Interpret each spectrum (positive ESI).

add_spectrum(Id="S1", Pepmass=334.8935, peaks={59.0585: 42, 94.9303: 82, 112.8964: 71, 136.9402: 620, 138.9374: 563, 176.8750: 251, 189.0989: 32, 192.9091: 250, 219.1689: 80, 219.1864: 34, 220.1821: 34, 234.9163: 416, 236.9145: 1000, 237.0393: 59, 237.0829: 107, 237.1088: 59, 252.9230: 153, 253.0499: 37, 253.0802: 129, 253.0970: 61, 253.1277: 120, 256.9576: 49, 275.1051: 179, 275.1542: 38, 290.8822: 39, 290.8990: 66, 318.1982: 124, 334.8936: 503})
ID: Likely inorganic or metal-containing ion. RT 0.5 min.

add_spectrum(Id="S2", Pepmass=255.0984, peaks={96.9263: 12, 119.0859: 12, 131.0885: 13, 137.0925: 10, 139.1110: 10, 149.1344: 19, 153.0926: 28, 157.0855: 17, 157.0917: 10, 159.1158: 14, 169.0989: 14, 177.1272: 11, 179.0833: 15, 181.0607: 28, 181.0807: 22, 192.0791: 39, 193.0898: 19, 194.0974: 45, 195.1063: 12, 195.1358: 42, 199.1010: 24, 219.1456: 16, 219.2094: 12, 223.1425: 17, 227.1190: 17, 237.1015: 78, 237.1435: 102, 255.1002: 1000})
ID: Low-mass fragments fit 119.0859 C9H11+. No confident formula. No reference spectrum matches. RT 0.5 min.

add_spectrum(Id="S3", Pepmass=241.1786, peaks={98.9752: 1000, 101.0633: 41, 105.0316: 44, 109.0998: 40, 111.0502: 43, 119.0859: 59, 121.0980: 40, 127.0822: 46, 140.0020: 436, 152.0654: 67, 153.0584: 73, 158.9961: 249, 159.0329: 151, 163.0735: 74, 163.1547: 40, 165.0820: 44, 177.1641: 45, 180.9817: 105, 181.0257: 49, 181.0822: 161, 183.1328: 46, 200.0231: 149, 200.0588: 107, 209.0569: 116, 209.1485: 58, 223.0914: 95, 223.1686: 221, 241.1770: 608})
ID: Losses from the precursor: H2O to 223.1686. No confident formula. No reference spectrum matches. RT 0.6 min.

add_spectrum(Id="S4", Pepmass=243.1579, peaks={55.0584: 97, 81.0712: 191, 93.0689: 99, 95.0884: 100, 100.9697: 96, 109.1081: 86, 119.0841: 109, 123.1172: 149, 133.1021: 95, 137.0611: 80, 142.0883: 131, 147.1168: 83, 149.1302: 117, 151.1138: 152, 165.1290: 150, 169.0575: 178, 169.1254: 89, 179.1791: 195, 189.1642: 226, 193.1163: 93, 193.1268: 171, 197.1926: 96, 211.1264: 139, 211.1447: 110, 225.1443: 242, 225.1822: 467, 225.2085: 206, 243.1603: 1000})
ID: Low-mass fragments fit 123.1172 C9H15+. No confident formula. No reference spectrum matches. RT 0.6 min.

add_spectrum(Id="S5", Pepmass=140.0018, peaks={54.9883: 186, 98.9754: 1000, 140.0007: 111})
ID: Likely inorganic or metal-containing ion. RT 0.1 min.

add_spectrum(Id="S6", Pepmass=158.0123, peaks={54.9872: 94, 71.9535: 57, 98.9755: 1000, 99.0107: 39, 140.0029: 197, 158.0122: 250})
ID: Likely inorganic or metal-containing ion. RT 0.1 min.

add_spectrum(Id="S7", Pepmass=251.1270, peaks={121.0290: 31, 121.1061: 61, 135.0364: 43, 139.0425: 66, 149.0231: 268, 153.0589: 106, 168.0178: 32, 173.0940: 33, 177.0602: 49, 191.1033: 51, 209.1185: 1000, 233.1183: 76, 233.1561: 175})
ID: Best ion formula, uncertain: C12H20NaO4+. The call may need more than this one scan. RT 0.5 min.

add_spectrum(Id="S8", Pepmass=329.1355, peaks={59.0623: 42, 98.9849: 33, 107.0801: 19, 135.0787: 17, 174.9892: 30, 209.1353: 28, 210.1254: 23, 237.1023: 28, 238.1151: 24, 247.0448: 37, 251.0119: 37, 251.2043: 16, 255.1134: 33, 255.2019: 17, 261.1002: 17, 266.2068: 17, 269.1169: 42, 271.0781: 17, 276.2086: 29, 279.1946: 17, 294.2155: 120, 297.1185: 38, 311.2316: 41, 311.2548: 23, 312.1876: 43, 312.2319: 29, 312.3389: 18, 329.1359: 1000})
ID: Best ion formula, uncertain: C17H22NaO5+. RT 0.5 min.

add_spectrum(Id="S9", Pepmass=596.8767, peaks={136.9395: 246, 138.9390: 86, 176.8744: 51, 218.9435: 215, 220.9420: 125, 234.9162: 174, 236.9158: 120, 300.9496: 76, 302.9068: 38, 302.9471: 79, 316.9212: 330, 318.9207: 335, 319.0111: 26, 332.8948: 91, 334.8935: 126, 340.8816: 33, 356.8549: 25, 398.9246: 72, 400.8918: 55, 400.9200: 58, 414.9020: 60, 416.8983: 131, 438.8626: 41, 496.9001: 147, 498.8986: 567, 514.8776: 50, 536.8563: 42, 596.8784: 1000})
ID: Likely inorganic or metal-containing ion. RT 0.4 min.

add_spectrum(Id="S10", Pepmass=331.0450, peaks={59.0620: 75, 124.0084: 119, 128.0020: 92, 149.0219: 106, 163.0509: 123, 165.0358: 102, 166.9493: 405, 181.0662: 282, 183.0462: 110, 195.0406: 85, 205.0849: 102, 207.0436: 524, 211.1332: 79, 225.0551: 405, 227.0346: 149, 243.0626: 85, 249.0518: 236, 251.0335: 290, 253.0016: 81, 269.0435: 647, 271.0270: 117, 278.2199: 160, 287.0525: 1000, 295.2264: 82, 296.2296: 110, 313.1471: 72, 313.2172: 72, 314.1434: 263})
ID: Likely inorganic or metal-containing ion. This scan alone may not settle the call. RT 0.5 min.

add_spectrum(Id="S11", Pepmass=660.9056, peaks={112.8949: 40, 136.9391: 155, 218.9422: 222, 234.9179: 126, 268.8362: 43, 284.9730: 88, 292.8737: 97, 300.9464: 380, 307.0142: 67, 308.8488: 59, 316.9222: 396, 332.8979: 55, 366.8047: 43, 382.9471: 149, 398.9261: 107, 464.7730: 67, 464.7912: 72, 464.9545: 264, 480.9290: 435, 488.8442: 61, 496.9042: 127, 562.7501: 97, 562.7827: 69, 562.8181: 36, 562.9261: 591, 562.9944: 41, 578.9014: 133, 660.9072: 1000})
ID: Likely inorganic or metal-containing ion. RT 0.4 min.

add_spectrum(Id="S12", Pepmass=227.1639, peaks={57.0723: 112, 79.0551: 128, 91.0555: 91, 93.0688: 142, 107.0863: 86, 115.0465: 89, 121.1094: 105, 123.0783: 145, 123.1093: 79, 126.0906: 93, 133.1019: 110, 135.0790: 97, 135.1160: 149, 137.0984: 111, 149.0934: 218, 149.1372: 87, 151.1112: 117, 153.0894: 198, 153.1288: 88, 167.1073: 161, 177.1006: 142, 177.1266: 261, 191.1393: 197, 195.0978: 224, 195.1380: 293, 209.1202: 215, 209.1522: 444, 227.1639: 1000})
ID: The ion is C13H23O3+. RT 0.5 min.

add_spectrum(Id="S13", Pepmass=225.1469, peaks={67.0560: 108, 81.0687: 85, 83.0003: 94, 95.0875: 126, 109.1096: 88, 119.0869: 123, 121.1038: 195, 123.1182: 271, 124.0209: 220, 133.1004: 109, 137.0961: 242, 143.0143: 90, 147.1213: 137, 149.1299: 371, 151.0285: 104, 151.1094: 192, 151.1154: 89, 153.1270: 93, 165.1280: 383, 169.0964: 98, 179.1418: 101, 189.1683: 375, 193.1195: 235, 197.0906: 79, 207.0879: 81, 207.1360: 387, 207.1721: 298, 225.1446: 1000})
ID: Losses from the precursor: H2O to 207.1360, CH4O to 193.1195, CH2O2 to 179.1418. Low-mass fragments fit 133.1004 C10H13+. No confident formula. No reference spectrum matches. RT 0.5 min.

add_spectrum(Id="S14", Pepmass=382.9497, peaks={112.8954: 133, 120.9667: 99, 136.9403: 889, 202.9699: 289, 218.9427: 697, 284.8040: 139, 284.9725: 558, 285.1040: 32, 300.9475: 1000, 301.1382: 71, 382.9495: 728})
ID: Likely inorganic or metal-containing ion. RT 0.4 min.

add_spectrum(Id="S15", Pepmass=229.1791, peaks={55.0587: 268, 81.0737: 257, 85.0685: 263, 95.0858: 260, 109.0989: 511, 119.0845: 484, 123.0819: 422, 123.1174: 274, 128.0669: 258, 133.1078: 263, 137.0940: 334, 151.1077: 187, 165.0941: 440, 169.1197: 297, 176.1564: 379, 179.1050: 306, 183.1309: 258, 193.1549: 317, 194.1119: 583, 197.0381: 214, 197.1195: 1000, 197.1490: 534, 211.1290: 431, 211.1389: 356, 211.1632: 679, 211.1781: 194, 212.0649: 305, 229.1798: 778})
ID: Best ion formula, uncertain: C13H25O3+. Much of the strong signal is not assigned to this ion. RT 0.5 min.

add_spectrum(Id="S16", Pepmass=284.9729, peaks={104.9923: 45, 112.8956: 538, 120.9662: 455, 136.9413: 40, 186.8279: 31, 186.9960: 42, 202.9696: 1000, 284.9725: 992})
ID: Likely inorganic or metal-containing ion. RT 0.4 min.

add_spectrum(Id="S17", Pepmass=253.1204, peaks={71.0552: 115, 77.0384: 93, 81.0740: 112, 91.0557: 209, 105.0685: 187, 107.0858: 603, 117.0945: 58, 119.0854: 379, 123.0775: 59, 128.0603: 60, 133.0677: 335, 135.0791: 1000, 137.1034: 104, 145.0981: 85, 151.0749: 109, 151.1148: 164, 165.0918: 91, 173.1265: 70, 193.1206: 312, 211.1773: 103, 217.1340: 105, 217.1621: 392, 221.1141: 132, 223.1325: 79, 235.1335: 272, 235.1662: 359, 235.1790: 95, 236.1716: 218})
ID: Low-mass fragments fit 165.0918 C10H13O2+, 119.0854 C9H11+, 107.0858 C8H11+, 77.0384 C6H5+. No confident formula. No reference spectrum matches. RT 0.5 min.

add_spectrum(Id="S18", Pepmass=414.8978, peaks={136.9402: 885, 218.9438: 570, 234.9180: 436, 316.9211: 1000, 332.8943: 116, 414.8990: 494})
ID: Likely inorganic or metal-containing ion. RT 0.4 min.

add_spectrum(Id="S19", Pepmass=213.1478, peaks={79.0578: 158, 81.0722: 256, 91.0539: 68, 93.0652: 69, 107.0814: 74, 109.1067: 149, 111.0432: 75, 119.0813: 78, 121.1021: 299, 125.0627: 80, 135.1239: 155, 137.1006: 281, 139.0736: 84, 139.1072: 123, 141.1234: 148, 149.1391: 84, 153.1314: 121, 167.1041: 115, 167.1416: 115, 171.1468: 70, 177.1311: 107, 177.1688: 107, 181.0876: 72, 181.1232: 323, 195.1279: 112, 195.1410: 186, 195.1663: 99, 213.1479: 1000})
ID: The ion is C12H21O3+. RT 0.5 min.

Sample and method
Sample metadata: run type: pooled QC; method: positive mode QTOF
Dataset: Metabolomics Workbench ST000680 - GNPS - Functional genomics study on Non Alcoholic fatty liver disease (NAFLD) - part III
Keywords: Metabolomics Workbench, ST000680, MS analysis
